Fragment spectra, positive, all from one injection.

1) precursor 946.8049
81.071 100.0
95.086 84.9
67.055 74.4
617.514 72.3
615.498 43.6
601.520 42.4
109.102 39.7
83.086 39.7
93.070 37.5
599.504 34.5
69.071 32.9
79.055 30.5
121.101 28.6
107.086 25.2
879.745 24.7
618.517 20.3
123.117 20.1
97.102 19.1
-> Best ion formula, uncertain: C58H108NO8+. Retention time: 701 s.
Peak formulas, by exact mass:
- m/z 67.055 C5H7+
- m/z 69.071 C5H9+
- m/z 79.055 C6H7+
- m/z 81.071 C6H9+
- m/z 83.086 C6H11+
- m/z 93.070 C7H9+
- m/z 95.086 C7H11+
- m/z 97.102 C7H13+
- m/z 107.086 C8H11+
- m/z 109.102 C8H13+
- m/z 121.101 C9H13+
- m/z 123.117 C9H15+
- m/z 599.504 C39H67O4+
- m/z 601.520 C39H69O4+
- m/z 615.498 C39H67O5+
- m/z 617.514 C39H69O5+
- m/z 879.745 C57H99O6+ (CH9NO2 lost)

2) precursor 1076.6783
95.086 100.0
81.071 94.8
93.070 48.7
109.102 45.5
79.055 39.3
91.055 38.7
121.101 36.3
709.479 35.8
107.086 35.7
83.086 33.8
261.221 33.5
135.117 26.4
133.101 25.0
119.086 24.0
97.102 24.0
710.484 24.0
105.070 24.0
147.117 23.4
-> Low-mass fragments fit 147.117 C11H15+, 135.117 C10H15+, 133.101 C10H13+, 121.101 C9H13+, 119.086 C9H11+, 109.102 C8H13+, 107.086 C8H11+, 105.070 C8H9+, 97.102 C7H13+, 95.086 C7H11+, 93.070 C7H9+, 91.055 C7H7+, 83.086 C6H11+, 81.071 C6H9+, 79.055 C6H7+. Retention time: 702 s.

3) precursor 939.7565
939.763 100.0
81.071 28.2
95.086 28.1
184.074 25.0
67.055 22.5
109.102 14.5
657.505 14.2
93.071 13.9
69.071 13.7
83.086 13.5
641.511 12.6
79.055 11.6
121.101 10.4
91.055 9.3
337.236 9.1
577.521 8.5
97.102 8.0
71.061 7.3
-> Low-mass fragments fit 121.101 C9H13+, 109.102 C8H13+, 97.102 C7H13+, 95.086 C7H11+, 93.071 C7H9+, 91.055 C7H7+, 83.086 C6H11+, 81.071 C6H9+, 79.055 C6H7+, 71.061 C3H7N2+, 69.071 C5H9+, 67.055 C5H7+. Retention time: 702 s.

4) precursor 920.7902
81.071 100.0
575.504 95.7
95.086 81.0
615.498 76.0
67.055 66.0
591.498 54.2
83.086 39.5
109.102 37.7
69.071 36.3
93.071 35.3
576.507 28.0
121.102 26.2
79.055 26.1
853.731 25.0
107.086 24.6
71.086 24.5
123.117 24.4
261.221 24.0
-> Best ion formula, uncertain: C56H106NO8+. Retention time: 703 s.
Peak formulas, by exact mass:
- m/z 67.055 C5H7+
- m/z 69.071 C5H9+
- m/z 71.086 C5H11+
- m/z 79.055 C6H7+
- m/z 81.071 C6H9+
- m/z 83.086 C6H11+
- m/z 93.071 C7H9+
- m/z 95.086 C7H11+
- m/z 107.086 C8H11+
- m/z 109.102 C8H13+
- m/z 121.102 C9H13+
- m/z 123.117 C9H15+
- m/z 261.221 C18H29O+
- m/z 575.504 C37H67O4+
- m/z 591.498 C37H67O5+
- m/z 853.731 C55H97O6+ (CH9NO2 lost)

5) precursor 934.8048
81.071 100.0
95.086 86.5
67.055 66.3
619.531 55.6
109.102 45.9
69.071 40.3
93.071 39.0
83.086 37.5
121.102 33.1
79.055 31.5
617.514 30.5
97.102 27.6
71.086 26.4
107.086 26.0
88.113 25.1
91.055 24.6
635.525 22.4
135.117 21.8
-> Low-mass fragments fit 135.117 C10H15+, 121.102 C9H13+, 109.102 C8H13+, 107.086 C8H11+, 97.102 C7H13+, 95.086 C7H11+, 93.071 C7H9+, 91.055 C7H7+, 88.113 C5H14N+, 83.086 C6H11+, 81.071 C6H9+, 79.055 C6H7+, 71.086 C5H11+, 69.071 C5H9+, 67.055 C5H7+. Retention time: 703 s.

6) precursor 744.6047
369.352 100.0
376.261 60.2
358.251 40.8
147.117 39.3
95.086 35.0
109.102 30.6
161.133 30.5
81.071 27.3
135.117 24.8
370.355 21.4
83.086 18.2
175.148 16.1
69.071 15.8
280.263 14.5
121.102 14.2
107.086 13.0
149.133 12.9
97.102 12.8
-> Low-mass fragments fit 161.133 C12H17+, 149.133 C11H17+, 147.117 C11H15+, 135.117 C10H15+, 121.102 C9H13+, 109.102 C8H13+, 107.086 C8H11+, 97.102 C7H13+, 95.086 C7H11+, 83.086 C6H11+, 81.071 C6H9+, 69.071 C5H9+. Retention time: 703 s.

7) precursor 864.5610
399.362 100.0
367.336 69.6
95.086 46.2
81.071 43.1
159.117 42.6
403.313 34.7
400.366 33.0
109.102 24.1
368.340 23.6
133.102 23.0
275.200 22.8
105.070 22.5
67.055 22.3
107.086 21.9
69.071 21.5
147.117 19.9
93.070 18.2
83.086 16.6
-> Low-mass fragments fit 159.117 C12H15+, 147.117 C11H15+, 133.102 C10H13+, 109.102 C8H13+, 107.086 C8H11+, 105.070 C8H9+, 95.086 C7H11+, 93.070 C7H9+, 83.086 C6H11+, 81.071 C6H9+, 69.071 C5H9+, 67.055 C5H7+. Retention time: 703 s.

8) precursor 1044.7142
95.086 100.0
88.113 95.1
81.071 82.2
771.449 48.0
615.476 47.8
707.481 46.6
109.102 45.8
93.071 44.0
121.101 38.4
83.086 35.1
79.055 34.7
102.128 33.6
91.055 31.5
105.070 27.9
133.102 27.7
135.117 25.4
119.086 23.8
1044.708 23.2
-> Low-mass fragments fit 135.117 C10H15+, 133.102 C10H13+, 121.101 C9H13+, 119.086 C9H11+, 109.102 C8H13+, 105.070 C8H9+, 102.128 C6H16N+, 95.086 C7H11+, 93.071 C7H9+, 91.055 C7H7+, 88.113 C5H14N+, 83.086 C6H11+, 81.071 C6H9+, 79.055 C6H7+. Retention time: 704 s.

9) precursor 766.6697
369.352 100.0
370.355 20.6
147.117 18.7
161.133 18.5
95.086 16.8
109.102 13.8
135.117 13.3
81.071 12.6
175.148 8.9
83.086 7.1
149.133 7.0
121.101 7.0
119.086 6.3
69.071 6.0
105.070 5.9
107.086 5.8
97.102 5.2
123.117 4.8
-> Ion C50H88NO4+, likely [M+NH4]+ of C50H84O4; structure open. (p = 0.78). Retention time: 704 s.
Peak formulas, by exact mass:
- m/z 69.071 C5H9+
- m/z 81.071 C6H9+
- m/z 83.086 C6H11+
- m/z 95.086 C7H11+
- m/z 97.102 C7H13+
- m/z 105.070 C8H9+
- m/z 107.086 C8H11+
- m/z 109.102 C8H13+
- m/z 119.086 C9H11+
- m/z 121.101 C9H13+
- m/z 123.117 C9H15+
- m/z 135.117 C10H15+
- m/z 147.117 C11H15+
- m/z 149.133 C11H17+
- m/z 161.133 C12H17+
- m/z 175.148 C13H19+
- m/z 369.352 C27H45+

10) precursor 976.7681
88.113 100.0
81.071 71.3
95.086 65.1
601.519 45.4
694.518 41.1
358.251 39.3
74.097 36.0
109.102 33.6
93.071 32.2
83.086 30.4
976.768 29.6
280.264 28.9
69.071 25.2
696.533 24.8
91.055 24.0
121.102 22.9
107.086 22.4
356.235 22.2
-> Low-mass fragments fit 121.102 C9H13+, 109.102 C8H13+, 107.086 C8H11+, 95.086 C7H11+, 93.071 C7H9+, 91.055 C7H7+, 88.113 C5H14N+, 83.086 C6H11+, 81.071 C6H9+, 74.097 C4H12N+, 69.071 C5H9+. Retention time: 704 s.

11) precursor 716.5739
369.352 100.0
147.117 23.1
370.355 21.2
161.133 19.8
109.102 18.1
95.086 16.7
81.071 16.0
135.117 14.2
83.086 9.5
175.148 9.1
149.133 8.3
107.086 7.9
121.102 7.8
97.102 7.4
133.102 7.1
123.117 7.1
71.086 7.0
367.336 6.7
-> Low-mass fragments fit 161.133 C12H17+, 149.133 C11H17+, 147.117 C11H15+, 135.117 C10H15+, 133.102 C10H13+, 123.117 C9H15+, 121.102 C9H13+, 109.102 C8H13+, 107.086 C8H11+, 97.102 C7H13+, 95.086 C7H11+, 83.086 C6H11+, 81.071 C6H9+, 71.086 C5H11+. Retention time: 704 s.

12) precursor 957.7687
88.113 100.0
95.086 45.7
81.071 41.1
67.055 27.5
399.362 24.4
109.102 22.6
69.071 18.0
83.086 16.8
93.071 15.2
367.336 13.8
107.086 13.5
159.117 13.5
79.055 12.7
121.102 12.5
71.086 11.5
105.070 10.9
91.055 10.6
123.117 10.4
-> Best ion formula, uncertain: C57H106NaO9+. (p = 0.56). Retention time: 704 s.
Peak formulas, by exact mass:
- m/z 67.055 C5H7+
- m/z 69.071 C5H9+
- m/z 71.086 C5H11+
- m/z 79.055 C6H7+
- m/z 81.071 C6H9+
- m/z 83.086 C6H11+
- m/z 91.055 C7H7+
- m/z 93.071 C7H9+
- m/z 95.086 C7H11+
- m/z 105.070 C8H9+
- m/z 107.086 C8H11+
- m/z 109.102 C8H13+
- m/z 121.102 C9H13+
- m/z 123.117 C9H15+
- m/z 159.117 C12H15+

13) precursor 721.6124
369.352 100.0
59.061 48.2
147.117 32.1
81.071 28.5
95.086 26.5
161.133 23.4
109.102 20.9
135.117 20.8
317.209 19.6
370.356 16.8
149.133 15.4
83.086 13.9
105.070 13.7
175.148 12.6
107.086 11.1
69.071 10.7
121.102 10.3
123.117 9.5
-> Best ion formula, uncertain: C48H81O4+. (p = 0.59). Retention time: 704 s.
Peak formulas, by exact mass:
- m/z 69.071 C5H9+
- m/z 81.071 C6H9+
- m/z 83.086 C6H11+
- m/z 95.086 C7H11+
- m/z 105.070 C8H9+
- m/z 107.086 C8H11+
- m/z 109.102 C8H13+
- m/z 121.102 C9H13+
- m/z 123.117 C9H15+
- m/z 135.117 C10H15+
- m/z 147.117 C11H15+
- m/z 149.133 C11H17+
- m/z 161.133 C12H17+
- m/z 175.148 C13H19+
- m/z 369.352 C27H45+

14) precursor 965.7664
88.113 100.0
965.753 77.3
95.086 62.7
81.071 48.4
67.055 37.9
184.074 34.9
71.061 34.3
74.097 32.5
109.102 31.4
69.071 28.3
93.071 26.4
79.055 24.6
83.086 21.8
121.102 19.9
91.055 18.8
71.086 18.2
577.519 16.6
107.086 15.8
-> Low-mass fragments fit 121.102 C9H13+, 109.102 C8H13+, 107.086 C8H11+, 95.086 C7H11+, 93.071 C7H9+, 91.055 C7H7+, 88.113 C5H14N+, 83.086 C6H11+, 81.071 C6H9+, 79.055 C6H7+, 74.097 C4H12N+, 71.086 C5H11+, 71.061 C3H7N2+, 69.071 C5H9+, 67.055 C5H7+. Retention time: 705 s.

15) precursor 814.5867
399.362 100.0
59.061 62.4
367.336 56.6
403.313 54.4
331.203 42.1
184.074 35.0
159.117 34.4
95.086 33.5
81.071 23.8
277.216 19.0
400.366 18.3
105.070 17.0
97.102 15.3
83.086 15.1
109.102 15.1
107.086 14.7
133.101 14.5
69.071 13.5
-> Low-mass fragments fit 159.117 C12H15+, 133.101 C10H13+, 109.102 C8H13+, 107.086 C8H11+, 105.070 C8H9+, 97.102 C7H13+, 95.086 C7H11+, 83.086 C6H11+, 81.071 C6H9+, 69.071 C5H9+, 59.061 C2H7N2+. Retention time: 705 s.

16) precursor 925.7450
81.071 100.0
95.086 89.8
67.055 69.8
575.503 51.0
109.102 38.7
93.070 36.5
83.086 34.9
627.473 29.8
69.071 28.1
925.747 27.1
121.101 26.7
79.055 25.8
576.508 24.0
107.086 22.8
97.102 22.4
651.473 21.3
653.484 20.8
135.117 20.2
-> Best ion formula, uncertain: C56H102NaO8+. Retention time: 705 s.
Peak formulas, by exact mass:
- m/z 67.055 C5H7+
- m/z 69.071 C5H9+
- m/z 79.055 C6H7+
- m/z 81.071 C6H9+
- m/z 83.086 C6H11+
- m/z 93.070 C7H9+
- m/z 95.086 C7H11+
- m/z 97.102 C7H13+
- m/z 107.086 C8H11+
- m/z 109.102 C8H13+
- m/z 121.101 C9H13+
- m/z 135.117 C10H15+
- m/z 925.747 C56H102NaO8+ (precursor)

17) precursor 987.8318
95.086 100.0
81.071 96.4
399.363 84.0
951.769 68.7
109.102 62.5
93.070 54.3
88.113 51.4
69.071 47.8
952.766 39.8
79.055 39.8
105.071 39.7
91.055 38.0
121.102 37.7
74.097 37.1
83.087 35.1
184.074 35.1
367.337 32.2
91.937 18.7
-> Low-mass fragments fit 121.102 C9H13+, 109.102 C8H13+, 105.071 C8H9+, 95.086 C7H11+, 93.070 C7H9+, 91.055 C7H7+, 88.113 C5H14N+, 83.087 C6H11+, 81.071 C6H9+, 79.055 C6H7+, 74.097 C4H12N+, 69.071 C5H9+. Retention time: 705 s.

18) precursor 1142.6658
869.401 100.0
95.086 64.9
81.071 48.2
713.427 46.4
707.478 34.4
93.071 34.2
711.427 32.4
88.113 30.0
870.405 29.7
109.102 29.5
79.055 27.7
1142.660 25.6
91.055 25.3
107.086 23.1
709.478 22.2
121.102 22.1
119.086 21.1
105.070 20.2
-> Low-mass fragments fit 121.102 C9H13+, 119.086 C9H11+, 109.102 C8H13+, 107.086 C8H11+, 105.070 C8H9+, 95.086 C7H11+, 93.071 C7H9+, 91.055 C7H7+, 88.113 C5H14N+, 81.071 C6H9+, 79.055 C6H7+. Retention time: 705 s.

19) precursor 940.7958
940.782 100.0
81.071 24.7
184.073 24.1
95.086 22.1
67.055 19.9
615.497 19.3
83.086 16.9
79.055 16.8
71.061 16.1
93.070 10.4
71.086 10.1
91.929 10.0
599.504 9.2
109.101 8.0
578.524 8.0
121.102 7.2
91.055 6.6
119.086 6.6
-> Low-mass fragments fit 121.102 C9H13+, 119.086 C9H11+, 109.101 C8H13+, 95.086 C7H11+, 93.070 C7H9+, 91.055 C7H7+, 83.086 C6H11+, 81.071 C6H9+, 79.055 C6H7+, 71.086 C5H11+, 71.061 C3H7N2+, 67.055 C5H7+. Retention time: 705 s.

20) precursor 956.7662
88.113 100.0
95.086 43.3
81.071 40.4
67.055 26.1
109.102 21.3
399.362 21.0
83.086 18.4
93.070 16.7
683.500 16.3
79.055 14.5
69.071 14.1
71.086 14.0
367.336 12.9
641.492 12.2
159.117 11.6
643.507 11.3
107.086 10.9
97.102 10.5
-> Low-mass fragments fit 159.117 C12H15+, 109.102 C8H13+, 107.086 C8H11+, 97.102 C7H13+, 95.086 C7H11+, 93.070 C7H9+, 88.113 C5H14N+, 83.086 C6H11+, 81.071 C6H9+, 79.055 C6H7+, 71.086 C5H11+, 69.071 C5H9+, 67.055 C5H7+. Retention time: 706 s.

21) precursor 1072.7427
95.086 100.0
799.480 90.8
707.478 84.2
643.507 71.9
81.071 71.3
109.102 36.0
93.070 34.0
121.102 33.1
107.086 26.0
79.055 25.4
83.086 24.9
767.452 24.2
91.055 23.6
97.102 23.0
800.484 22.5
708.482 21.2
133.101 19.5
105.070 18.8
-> Low-mass fragments fit 133.101 C10H13+, 121.102 C9H13+, 109.102 C8H13+, 107.086 C8H11+, 105.070 C8H9+, 97.102 C7H13+, 95.086 C7H11+, 93.070 C7H9+, 91.055 C7H7+, 83.086 C6H11+, 81.071 C6H9+, 79.055 C6H7+. Retention time: 706 s.

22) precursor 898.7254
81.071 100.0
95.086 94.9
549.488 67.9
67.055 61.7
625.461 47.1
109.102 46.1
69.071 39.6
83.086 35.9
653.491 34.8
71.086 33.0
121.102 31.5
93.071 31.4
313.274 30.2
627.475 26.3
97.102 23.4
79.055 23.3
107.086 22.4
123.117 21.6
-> Low-mass fragments fit 123.117 C9H15+, 121.102 C9H13+, 109.102 C8H13+, 107.086 C8H11+, 97.102 C7H13+, 95.086 C7H11+, 93.071 C7H9+, 83.086 C6H11+, 81.071 C6H9+, 79.055 C6H7+, 71.086 C5H11+, 69.071 C5H9+, 67.055 C5H7+. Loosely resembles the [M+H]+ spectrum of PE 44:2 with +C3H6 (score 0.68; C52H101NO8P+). Retention time: 706 s.

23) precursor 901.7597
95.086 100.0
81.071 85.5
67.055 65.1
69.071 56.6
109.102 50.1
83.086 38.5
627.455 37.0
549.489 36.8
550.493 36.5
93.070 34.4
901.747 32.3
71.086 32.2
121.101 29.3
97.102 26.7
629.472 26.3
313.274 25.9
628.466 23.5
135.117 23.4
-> Best ion formula, uncertain: C55H101N2O7+. Another ion of the same compound would help confirm this. (p = 0.80). Retention time: 706 s.
Peak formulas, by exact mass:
- m/z 67.055 C5H7+
- m/z 69.071 C5H9+
- m/z 71.086 C5H11+
- m/z 81.071 C6H9+
- m/z 83.086 C6H11+
- m/z 93.070 C7H9+
- m/z 95.086 C7H11+
- m/z 97.102 C7H13+
- m/z 109.102 C8H13+
- m/z 121.101 C9H13+
- m/z 135.117 C10H15+
- m/z 313.274 C19H37O3+
- m/z 629.472 C38H63NO6+•

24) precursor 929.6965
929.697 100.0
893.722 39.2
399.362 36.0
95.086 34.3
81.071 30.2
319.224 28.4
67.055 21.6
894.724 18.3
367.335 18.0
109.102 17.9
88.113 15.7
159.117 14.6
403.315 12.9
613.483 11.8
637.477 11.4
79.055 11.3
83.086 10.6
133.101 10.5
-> Mass differences fit HCl to 893.722. Low-mass fragments fit 159.117 C12H15+, 133.101 C10H13+, 109.102 C8H13+, 95.086 C7H11+, 88.113 C5H14N+, 83.086 C6H11+, 81.071 C6H9+, 79.055 C6H7+, 67.055 C5H7+. Retention time: 707 s.

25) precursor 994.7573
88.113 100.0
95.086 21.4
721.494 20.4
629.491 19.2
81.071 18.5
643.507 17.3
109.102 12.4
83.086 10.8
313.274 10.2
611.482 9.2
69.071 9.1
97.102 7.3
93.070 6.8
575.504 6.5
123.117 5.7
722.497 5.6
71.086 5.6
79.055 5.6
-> Low-mass fragments fit 123.117 C9H15+, 109.102 C8H13+, 97.102 C7H13+, 95.086 C7H11+, 93.070 C7H9+, 88.113 C5H14N+, 83.086 C6H11+, 81.071 C6H9+, 79.055 C6H7+, 71.086 C5H11+, 69.071 C5H9+. Retention time: 707 s.

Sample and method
Organism or sample type: Homo sapiens
Material: plasma
Extract: chloroform/methanol (2:1)
Title: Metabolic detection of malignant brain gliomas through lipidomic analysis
Tags: Malignant brain gliomas, Lipidomics
MassIVE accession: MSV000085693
